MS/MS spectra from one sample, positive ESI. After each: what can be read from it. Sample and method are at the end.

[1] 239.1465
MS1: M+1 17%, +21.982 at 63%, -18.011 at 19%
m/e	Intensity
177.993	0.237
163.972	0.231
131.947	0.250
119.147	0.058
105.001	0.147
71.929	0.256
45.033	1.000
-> Ion formula C10H23O6+; adduct and structure open. This scan alone may not settle the call. Some main peaks are unassigned, so the spectrum may be mixed. RT 23.9 min. Energy setting: 20.

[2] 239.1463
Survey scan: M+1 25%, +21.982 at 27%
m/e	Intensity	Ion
177.991	0.237
108.083	0.201
55.936	0.245
45.033	1.000	C2H5O+
-> C10H23O6+; most likely C10H22O6 as [M+H]+. No structure assigned. This scan alone may not settle the call. RT 23.9 min. Energy setting: 20.
Structure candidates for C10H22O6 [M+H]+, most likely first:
pentaethylene glycol, OCCOCCOCCOCCOCCO, p=0.27
none of these, p=0.73

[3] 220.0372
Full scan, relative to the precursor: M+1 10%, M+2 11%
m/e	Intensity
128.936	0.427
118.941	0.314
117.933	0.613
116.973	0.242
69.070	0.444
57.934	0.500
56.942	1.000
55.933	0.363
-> Likely inorganic or metal-containing ion. RT 23.9 min. Energy setting: 20.

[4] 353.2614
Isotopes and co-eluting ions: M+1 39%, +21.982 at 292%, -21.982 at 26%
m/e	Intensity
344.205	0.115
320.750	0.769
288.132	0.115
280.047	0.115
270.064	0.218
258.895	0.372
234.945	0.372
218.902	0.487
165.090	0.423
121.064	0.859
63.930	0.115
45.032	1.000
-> Fragments with one fitting formula: 121.064 C8H9O+. Formula: undetermined. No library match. RT 23.9 min. Energy setting: 20.

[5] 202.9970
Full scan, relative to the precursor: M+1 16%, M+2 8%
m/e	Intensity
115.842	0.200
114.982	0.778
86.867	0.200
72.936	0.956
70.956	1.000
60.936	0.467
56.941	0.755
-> Likely inorganic or metal-containing ion. RT 23.9 min. Energy setting: 20.

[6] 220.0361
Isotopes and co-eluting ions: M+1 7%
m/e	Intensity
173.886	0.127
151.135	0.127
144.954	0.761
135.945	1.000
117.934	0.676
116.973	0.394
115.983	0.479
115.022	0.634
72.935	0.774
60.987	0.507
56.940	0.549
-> Likely inorganic or metal-containing ion. RT 23.9 min. Energy setting: 20.

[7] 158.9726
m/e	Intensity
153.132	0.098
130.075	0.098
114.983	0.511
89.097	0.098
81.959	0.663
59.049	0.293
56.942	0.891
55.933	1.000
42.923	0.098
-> Likely inorganic or metal-containing ion. RT 23.9 min. Energy setting: 20.

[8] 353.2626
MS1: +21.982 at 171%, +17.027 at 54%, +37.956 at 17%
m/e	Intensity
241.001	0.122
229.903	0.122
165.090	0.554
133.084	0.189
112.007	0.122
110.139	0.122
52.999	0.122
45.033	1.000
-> Fragments with one fitting formula: 45.033 C2H5O+. Formula: undetermined. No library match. RT 23.9 min. Energy setting: 20.

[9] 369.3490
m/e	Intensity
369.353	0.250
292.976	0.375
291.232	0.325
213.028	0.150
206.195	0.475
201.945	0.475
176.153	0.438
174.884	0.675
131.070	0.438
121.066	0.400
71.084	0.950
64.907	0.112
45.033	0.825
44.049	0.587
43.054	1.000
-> Fragments with one fitting formula: 131.070 C6H11O3+, 45.033 C2H5O+, 43.054 C3H7+. Formula: undetermined. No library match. RT 23.9 min. Energy setting: 20.

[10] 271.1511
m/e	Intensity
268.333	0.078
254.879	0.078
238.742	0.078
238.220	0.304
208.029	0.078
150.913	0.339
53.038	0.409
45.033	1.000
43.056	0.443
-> Fragments with one fitting formula: 53.038 C4H5+, 45.033 C2H5O+. Formula: undetermined. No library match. RT 23.9 min. Energy setting: 20.

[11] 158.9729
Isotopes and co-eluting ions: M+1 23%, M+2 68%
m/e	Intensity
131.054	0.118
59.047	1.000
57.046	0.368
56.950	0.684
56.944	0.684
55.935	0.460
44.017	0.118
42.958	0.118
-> Likely inorganic or metal-containing ion. RT 23.9 min. Energy setting: 20.

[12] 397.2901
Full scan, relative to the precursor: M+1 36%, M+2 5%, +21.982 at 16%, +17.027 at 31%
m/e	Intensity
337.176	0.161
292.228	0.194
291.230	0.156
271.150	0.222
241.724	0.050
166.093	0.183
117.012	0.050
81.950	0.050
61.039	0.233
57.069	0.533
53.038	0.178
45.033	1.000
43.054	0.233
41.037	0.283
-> Fragments with one fitting formula: 57.069 C4H9+, 53.038 C4H5+, 45.033 C2H5O+, 43.054 C3H7+. Tentative formulas, best first: C23H41O5+ (47% of fragment height). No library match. RT 23.9 min. Energy setting: 20.

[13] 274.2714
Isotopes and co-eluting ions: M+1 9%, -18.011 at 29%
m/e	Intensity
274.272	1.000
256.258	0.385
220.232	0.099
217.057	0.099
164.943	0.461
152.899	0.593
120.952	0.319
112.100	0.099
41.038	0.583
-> Ion formula C16H36NO2+; adduct and structure open. Another ion of the same compound would help confirm this. RT 23.9 min. Energy setting: 20.

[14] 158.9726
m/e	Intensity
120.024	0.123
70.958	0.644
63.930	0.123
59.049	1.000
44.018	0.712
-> Likely inorganic or metal-containing ion. This scan alone may not settle the call. RT 23.9 min. Energy setting: 20.

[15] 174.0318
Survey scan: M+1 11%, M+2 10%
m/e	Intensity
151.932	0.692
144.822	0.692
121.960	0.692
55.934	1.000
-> Likely inorganic or metal-containing ion. RT 23.9 min. Energy setting: 20.

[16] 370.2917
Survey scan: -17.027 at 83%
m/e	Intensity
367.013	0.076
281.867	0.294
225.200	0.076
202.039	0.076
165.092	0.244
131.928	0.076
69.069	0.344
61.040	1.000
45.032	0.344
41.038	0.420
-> Best ion formula, uncertain: C21H40NO4+. RT 23.9 min. Energy setting: 20.

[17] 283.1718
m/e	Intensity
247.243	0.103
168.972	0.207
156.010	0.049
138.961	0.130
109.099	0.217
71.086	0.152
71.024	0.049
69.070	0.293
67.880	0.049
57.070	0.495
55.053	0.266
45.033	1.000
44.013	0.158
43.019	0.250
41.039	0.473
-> Fragments with one fitting formula: 57.070 C4H9+, 45.033 C2H5O+. Formula: undetermined. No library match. The spectrum may be mixed. RT 23.8 min. Energy setting: 20.

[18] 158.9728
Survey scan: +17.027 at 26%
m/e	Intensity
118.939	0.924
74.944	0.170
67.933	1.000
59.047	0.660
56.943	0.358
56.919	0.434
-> Likely inorganic or metal-containing ion. RT 23.8 min. Energy setting: 20.

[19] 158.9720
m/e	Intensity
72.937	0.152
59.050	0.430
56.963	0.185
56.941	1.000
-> Likely inorganic or metal-containing ion. This scan alone may not settle the call. RT 23.9 min. Energy setting: 20.

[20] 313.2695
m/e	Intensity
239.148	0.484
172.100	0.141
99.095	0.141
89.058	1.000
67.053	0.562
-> Best ion formula, uncertain: C19H37O3+. This scan alone may not settle the call. RT 23.9 min. Energy setting: 20.

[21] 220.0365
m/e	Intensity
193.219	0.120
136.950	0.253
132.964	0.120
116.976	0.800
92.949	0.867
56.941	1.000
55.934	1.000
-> Likely inorganic or metal-containing ion. RT 23.9 min. Energy setting: 20.

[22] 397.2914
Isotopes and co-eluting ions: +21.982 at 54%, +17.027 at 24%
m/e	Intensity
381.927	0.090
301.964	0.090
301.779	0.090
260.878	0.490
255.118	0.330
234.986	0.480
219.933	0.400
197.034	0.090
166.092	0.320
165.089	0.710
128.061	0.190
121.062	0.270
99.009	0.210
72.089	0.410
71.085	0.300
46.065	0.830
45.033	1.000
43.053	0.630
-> Fragments with one fitting formula: 71.085 C5H11+, 46.065 C2H8N+, 45.033 C2H5O+. Formula: undetermined. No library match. RT 23.9 min. Energy setting: 20.

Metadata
Source: Homo sapiens
MS platform: Bruker TIMS tof MS
Study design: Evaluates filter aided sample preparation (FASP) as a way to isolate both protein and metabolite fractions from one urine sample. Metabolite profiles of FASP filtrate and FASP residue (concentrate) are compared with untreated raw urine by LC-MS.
Extract: FASP residue (concentrate)
Material: urine
Sample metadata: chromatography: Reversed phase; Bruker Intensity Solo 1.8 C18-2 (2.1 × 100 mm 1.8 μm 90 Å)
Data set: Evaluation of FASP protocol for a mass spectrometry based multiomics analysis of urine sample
